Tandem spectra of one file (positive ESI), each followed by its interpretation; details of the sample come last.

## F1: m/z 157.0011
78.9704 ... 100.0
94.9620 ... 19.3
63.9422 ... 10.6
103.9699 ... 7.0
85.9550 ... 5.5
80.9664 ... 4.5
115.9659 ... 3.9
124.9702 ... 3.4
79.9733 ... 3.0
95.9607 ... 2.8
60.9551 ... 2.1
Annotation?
Likely inorganic or metal-containing ion. It comes off at 244 s.

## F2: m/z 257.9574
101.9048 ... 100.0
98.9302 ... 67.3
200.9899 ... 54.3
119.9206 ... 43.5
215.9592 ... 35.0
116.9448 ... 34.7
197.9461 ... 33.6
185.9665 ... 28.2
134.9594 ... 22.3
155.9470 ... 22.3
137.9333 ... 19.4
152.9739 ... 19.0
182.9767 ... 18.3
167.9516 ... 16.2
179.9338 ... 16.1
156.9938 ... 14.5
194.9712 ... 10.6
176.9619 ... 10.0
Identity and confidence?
Likely inorganic or metal-containing ion. It comes off at 246 s.

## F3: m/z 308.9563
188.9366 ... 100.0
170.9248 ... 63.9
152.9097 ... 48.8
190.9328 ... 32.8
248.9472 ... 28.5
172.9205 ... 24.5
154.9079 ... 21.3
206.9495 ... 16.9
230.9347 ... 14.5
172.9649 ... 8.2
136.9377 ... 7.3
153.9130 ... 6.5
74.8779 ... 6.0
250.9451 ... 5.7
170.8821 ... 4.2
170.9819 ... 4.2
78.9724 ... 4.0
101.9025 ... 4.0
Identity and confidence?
Likely inorganic or metal-containing ion. It comes off at 249 s.

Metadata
Sample origin: Bacteroides thetaiotaomicron
Instrument: impact HD
Setting: anaerobic
Strain: VPI-5482
Extract: 50% methanol-water
Treatment: no supplement (control)
Medium: diluted BHI
Time: 48 h
Data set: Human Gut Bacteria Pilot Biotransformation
Tags: Anaerobic bacteria, human gut microbiome
